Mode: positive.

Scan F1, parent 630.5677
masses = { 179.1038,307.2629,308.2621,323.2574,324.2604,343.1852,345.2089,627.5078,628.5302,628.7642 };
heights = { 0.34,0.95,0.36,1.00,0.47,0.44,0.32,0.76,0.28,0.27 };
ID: Unknown. Observed at 11.3 min.

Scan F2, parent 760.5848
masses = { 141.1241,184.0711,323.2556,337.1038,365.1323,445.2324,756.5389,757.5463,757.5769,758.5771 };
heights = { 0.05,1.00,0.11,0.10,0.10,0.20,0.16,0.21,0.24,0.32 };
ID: Tentative composition C42H83NO8P+. Observed at 11.3 min.

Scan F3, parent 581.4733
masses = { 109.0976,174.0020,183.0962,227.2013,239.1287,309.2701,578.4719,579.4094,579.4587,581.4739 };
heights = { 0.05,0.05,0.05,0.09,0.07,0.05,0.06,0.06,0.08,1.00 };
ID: The ion is C33H66NaO6+. This ion alone may not settle the call. Observed at 11.3 min.

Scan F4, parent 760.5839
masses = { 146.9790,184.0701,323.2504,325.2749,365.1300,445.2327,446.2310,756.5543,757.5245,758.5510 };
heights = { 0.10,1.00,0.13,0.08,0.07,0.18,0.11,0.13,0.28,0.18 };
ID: The ion is C42H83NO8P+. Observed at 11.4 min.

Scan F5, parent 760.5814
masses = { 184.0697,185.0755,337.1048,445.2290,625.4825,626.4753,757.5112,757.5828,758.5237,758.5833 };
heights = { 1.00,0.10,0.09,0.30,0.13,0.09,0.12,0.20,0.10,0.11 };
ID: The ion is C42H83NO8P+. Observed at 11.5 min.

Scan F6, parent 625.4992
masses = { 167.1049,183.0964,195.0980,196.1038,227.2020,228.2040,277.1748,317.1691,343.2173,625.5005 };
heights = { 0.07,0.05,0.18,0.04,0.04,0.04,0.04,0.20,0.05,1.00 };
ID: Tentative composition C35H70NaO7+. This ion alone may not settle the call. Observed at 11.5 min.

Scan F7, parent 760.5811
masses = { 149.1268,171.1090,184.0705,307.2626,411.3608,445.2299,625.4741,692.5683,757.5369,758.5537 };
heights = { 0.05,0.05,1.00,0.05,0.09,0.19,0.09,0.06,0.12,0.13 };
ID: The ion is C42H83NO8P+. A better scan would help confirm this. Observed at 11.5 min.

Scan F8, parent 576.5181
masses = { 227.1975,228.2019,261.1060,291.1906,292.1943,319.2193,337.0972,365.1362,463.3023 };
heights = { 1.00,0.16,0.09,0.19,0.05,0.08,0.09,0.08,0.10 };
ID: The ion is C33H70NO6+. A better scan would help confirm this. Some main peaks are unassigned, so the spectrum may be mixed. Observed at 11.5 min.

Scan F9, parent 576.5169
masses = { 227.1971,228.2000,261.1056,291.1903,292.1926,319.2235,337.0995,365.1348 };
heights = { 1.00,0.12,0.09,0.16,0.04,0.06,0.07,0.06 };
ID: The ion is C33H70NO6+. A better scan would help confirm this. Some main peaks are unassigned, so the spectrum may be mixed. Observed at 11.5 min.

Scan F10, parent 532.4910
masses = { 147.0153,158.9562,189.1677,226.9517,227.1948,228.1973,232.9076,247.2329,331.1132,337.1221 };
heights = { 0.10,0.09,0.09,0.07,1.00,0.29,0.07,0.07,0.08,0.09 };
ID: The ion is C31H66NO5+. A better scan would help confirm this. Some main peaks are unassigned, so the spectrum may be mixed. Observed at 11.5 min.

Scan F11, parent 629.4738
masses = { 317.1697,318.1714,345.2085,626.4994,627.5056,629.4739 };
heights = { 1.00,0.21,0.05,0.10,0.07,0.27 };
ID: Tentative composition C39H65O6+. A better scan would help confirm this. Some main peaks are unassigned, so the spectrum may be mixed. Observed at 11.6 min.

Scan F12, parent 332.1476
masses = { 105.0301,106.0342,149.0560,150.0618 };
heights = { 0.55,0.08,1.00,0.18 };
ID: The ion is C18H22NO5+. A better scan would help confirm this. Some main peaks are unassigned, so the spectrum may be mixed. Observed at 11.7 min.

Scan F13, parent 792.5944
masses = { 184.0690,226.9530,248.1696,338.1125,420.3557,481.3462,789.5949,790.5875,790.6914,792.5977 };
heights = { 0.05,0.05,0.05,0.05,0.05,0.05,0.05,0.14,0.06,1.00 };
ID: The ion is C44H83NNaO9+. This ion alone may not settle the call. Observed at 11.8 min.

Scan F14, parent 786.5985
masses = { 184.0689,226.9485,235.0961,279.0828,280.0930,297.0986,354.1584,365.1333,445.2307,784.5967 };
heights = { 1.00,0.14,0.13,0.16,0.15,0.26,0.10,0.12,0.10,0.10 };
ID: Tentative composition C44H85NO8P+. Observed at 11.9 min.

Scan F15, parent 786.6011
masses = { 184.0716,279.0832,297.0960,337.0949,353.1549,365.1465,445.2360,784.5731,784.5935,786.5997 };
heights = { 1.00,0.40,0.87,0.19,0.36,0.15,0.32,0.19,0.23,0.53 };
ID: Tentative composition C44H85NO8P+. A better scan would help confirm this. Observed at 12.0 min.

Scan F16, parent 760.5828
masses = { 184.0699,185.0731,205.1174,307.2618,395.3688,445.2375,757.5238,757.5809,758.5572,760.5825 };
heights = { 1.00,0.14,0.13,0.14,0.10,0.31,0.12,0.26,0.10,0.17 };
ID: The ion is C42H83NO8P+. Observed at 12.0 min.

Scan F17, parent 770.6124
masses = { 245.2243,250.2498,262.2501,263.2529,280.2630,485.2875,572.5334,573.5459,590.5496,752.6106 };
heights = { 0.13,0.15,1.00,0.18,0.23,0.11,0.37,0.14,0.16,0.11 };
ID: The ion is C44H84NO9+. A better scan would help confirm this. Some main peaks are unassigned, so the spectrum may be mixed. Observed at 12.0 min.

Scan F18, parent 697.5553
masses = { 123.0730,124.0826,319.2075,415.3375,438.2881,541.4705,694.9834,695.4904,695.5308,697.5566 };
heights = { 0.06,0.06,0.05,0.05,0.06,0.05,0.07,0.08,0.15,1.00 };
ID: Not annotated. Observed at 12.0 min.

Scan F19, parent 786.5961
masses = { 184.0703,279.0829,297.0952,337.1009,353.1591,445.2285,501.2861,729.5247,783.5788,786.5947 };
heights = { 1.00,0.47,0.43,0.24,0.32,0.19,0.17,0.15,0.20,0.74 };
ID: Tentative composition C44H85NO8P+. Observed at 12.0 min.

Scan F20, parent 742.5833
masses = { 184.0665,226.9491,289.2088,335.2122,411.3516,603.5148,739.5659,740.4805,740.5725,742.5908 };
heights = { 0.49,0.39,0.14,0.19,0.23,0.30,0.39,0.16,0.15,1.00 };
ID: No annotation. Observed at 12.2 min.

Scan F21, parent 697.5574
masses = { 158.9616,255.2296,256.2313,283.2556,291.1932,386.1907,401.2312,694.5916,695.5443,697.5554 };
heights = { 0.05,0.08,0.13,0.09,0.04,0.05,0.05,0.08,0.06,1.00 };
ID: No annotation. Observed at 12.2 min.

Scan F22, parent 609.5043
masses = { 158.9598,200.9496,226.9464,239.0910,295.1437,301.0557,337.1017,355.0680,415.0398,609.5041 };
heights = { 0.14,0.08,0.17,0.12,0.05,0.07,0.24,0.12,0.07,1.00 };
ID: Tentative composition C37H69O6+. A better scan would help confirm this. Observed at 12.3 min.

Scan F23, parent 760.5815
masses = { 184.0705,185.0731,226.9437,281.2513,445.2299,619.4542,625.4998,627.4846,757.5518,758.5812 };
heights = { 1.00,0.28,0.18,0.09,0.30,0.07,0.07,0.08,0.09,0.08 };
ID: The ion is C42H83NO8P+. Observed at 12.5 min.

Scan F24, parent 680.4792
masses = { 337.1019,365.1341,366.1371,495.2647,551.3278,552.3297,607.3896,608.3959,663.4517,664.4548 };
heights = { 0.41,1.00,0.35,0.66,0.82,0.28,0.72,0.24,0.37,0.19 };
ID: Tentative composition C42H67NO4P+. Class: Organic phosphoric acids and derivatives. A better scan would help confirm this. Observed at 12.6 min.
Peaks:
- 663.4517 = C42H64O4P+ (loss of NH3)
- 607.3896 = C38H56O4P+ (loss of C4H11N)
- 551.3278 = C34H48O4P+
- 495.2647 = C30H40O4P+

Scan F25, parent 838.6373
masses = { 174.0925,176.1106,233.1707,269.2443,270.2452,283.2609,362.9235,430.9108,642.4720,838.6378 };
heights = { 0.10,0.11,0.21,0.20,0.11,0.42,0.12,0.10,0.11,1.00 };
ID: Tentative composition C46H89NNaO10+. This ion alone may not settle the call. Observed at 12.6 min.

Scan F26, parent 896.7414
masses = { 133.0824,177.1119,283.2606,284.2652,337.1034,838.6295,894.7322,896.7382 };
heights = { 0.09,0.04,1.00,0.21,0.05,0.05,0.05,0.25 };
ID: Tentative composition C49H102NO12+. Observed at 12.8 min.

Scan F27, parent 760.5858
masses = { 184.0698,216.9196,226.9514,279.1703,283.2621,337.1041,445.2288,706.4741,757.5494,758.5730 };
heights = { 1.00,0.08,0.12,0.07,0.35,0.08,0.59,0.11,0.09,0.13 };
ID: Tentative composition C42H83NO8P+. Observed at 13.1 min.

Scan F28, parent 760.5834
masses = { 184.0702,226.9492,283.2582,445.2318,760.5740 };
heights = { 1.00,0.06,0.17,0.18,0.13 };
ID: The ion is C42H83NO8P+. Observed at 13.1 min.

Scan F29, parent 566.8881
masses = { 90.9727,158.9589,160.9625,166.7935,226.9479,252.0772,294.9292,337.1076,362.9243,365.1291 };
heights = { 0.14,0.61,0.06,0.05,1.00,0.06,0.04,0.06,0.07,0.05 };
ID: Reads as inorganic or metal-containing ion. Observed at 13.3 min.

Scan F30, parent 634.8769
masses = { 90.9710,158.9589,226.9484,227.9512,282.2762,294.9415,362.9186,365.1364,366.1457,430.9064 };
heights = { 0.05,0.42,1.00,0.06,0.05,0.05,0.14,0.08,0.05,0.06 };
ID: Reads as inorganic or metal-containing ion. Observed at 13.3 min.

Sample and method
Species: Homo sapiens
MS platform: maXis
Study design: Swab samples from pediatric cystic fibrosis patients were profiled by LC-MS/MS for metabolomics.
Clinical group: pediatric cystic fibrosis
Method: maXis LC-MS/MS
Study: Pediatric CF samples
Tags: Cystic fibrosis, pediatric
